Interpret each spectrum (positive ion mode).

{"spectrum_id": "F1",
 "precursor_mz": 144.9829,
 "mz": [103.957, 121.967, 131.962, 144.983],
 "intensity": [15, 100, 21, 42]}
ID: Likely inorganic or metal-containing ion. A better scan would help confirm this. It comes off at 11.1 min.

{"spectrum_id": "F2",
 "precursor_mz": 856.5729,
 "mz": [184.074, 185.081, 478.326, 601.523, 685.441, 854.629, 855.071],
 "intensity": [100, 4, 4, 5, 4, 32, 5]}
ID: Ion formula probably C48H82NNaO8P+. What was isolated is the M+2 isotope of that ion. It comes off at 11.6 min.

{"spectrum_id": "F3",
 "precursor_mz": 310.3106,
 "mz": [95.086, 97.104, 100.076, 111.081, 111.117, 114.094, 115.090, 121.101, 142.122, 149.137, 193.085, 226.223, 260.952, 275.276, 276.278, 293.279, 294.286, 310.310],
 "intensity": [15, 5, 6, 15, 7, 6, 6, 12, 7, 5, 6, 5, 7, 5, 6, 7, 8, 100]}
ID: Likely the lipid FA 20:1 amide (C20H39NO, [M+H]+). It comes off at 11.1 min.

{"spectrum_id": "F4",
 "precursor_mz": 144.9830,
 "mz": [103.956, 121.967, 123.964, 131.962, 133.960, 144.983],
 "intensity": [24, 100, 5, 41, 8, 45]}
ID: Likely inorganic or metal-containing ion. It comes off at 10.6 min.

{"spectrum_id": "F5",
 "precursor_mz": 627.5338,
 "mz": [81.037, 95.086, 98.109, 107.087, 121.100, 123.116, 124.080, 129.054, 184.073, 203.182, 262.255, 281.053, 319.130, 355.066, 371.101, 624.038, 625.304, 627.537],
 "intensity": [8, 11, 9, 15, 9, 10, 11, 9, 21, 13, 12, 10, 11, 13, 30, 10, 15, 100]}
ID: Small ions: 107.087 C8H11+, 95.086 C7H11+. It comes off at 11.8 min.

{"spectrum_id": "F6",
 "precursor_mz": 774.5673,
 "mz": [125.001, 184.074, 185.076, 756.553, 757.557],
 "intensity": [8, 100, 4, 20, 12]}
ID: Likely formula C42H80NO9P ([M+H]+, ion C42H81NO9P+). It comes off at 11.7 min.
Peak formulas, by exact mass: 125.001: C2H6O4P+; 184.074: C5H15NO4P+

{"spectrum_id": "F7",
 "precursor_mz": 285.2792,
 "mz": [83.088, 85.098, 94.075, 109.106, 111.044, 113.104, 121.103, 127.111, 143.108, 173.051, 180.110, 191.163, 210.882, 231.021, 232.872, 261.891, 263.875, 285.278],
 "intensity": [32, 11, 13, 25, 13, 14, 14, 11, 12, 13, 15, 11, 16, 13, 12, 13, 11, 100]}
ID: Small ions: 143.108 C8H15O2+. It comes off at 11.6 min.

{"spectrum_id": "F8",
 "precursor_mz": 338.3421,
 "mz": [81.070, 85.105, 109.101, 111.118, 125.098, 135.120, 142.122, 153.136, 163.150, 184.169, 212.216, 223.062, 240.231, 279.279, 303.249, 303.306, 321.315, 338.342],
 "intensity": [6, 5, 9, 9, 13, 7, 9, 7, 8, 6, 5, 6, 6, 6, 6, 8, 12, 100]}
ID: Ion formula probably C22H44NO+. It comes off at 11.5 min.

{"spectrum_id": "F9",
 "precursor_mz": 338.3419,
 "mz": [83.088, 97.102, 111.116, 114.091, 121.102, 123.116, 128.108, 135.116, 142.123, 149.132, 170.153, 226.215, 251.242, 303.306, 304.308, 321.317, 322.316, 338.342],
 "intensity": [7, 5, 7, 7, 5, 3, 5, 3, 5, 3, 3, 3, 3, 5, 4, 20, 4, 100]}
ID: Ion formula C22H44NO+; adduct and structure open. A better scan would help confirm this. It comes off at 12.0 min.

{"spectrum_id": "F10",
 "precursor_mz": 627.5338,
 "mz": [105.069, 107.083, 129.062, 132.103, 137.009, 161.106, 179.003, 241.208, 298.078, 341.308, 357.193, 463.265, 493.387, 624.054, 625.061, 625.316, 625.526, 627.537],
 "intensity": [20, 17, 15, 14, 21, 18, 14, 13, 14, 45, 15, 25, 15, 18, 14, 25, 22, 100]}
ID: Ion formula probably C41H71O4+. Much of the strong signal is not assigned to this ion. It comes off at 11.2 min.

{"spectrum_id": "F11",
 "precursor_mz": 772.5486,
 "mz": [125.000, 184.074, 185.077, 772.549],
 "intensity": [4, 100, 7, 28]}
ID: Likely the lipid PC 34:3;O (C42H78NO9P, [M+H]+). It comes off at 11.9 min.
Peak formulas, by exact mass: 125.000: C2H6O4P+; 184.074: C5H15NO4P+; 772.549: precursor

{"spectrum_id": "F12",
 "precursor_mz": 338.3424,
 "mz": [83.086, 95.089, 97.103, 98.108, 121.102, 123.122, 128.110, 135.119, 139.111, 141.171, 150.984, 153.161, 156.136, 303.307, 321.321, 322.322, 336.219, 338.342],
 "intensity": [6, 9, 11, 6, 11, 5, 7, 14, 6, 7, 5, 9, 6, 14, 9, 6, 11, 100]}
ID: Ion formula probably C22H44NO+. It comes off at 10.9 min.

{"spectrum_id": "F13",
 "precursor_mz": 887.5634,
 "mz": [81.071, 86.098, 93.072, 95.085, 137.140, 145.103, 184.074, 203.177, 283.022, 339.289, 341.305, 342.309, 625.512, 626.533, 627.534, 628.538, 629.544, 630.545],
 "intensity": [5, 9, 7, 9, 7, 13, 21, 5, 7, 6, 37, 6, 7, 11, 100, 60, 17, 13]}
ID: Ion formula C47H84O13P+; adduct and structure open. It comes off at 10.6 min.
Peak formulas, by exact mass: 81.071: C6H9+; 95.085: C7H11+; 184.074: C9H12O4+•; 283.022: C8H12O9P+; 341.305: C21H41O3+; 626.533: C41H70O4+•

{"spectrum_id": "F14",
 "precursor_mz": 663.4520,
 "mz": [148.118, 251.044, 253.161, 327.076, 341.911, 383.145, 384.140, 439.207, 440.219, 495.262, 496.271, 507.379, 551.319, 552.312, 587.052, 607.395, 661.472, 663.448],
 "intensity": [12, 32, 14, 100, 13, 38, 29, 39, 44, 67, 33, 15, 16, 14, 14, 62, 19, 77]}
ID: Mass differences fit C4H8 to 607.395. It comes off at 11.4 min.

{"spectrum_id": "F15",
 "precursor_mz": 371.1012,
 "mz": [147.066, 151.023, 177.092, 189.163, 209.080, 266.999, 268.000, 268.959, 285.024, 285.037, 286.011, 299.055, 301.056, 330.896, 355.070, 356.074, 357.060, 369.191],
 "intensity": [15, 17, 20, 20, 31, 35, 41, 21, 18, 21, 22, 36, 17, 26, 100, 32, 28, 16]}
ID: No confident match or formula. It comes off at 11.0 min.

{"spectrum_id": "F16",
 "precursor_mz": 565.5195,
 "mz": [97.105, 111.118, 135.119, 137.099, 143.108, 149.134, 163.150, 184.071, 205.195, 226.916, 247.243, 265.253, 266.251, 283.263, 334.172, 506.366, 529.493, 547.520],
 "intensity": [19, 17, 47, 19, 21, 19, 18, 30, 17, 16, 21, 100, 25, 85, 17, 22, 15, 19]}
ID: Possibly a dimer of the ion at 283.263. Small ions: 163.150 C12H19+, 143.108 C8H15O2+, 111.118 C8H15+. It comes off at 11.0 min.

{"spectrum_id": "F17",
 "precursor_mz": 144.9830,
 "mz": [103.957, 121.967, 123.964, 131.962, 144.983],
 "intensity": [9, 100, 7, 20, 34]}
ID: Likely inorganic or metal-containing ion. A better scan would help confirm this. It comes off at 11.9 min.

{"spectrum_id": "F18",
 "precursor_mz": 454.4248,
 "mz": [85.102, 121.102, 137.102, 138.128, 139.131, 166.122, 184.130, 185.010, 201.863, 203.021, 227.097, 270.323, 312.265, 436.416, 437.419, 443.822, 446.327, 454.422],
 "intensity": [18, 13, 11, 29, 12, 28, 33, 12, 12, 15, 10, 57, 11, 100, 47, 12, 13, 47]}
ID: Ion formula C28H56NO3+; adduct and structure open. It comes off at 11.9 min.

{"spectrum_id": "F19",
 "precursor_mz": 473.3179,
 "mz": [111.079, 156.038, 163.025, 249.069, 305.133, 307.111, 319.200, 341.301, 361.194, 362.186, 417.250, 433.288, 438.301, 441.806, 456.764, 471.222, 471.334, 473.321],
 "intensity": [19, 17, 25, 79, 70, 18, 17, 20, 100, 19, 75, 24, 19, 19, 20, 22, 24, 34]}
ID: Ion formula probably C29H46O3P+. Much of the strong signal is not assigned to this ion. It comes off at 12.0 min.

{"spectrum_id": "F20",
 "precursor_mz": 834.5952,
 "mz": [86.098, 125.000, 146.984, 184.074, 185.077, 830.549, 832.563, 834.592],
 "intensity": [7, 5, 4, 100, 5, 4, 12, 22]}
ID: Tentatively the lipid PC 40:7 (C48H82NO8P, [M+H]+). What was isolated is the M+2 isotope of that ion. It comes off at 10.7 min.

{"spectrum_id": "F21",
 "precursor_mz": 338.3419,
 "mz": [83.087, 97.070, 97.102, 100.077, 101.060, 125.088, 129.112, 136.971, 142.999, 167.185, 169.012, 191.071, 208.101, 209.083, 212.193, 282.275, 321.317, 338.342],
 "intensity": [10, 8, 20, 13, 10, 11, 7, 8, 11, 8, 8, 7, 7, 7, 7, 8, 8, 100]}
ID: Ion formula probably C22H44NO+. It comes off at 10.4 min.

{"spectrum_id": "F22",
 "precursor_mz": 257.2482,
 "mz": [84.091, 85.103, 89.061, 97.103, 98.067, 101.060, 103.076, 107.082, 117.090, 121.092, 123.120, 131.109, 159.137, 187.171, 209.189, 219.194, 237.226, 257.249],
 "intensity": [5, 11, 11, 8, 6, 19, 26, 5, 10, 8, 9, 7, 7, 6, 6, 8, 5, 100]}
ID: Ion formula C16H33O2+; adduct and structure open. It comes off at 10.8 min.

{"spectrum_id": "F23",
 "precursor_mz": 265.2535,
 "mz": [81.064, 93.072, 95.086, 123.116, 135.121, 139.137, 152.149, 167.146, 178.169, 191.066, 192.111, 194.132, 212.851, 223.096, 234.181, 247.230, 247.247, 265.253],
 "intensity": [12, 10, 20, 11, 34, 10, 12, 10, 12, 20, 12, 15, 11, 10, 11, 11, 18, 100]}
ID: Ion formula C18H33O+; adduct and structure open. A better scan would help confirm this. Much of the strong signal is not assigned to this ion. It comes off at 11.0 min.

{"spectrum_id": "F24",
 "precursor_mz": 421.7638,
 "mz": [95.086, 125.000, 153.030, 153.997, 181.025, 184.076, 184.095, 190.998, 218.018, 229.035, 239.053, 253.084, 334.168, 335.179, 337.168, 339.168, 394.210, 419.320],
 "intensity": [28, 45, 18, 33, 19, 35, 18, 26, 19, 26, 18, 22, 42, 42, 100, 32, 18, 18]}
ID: Small ions: 153.030 C6H5N2O3+, 95.086 C7H11+. It comes off at 11.1 min.

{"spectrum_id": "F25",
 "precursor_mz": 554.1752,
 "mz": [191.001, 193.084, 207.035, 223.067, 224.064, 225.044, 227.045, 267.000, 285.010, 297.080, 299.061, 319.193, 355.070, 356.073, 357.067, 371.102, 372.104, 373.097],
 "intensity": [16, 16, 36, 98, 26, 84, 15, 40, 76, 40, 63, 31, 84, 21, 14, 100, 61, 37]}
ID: Unassigned. It comes off at 11.0 min.

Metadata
Sample origin: Mus musculus
Acquired on: maXis 4G
Preparation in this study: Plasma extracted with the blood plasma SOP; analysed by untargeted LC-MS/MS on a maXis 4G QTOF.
Sample: group: specific-pathogen-free mouse
Dataset: Nobel twin study blood plasma
Repository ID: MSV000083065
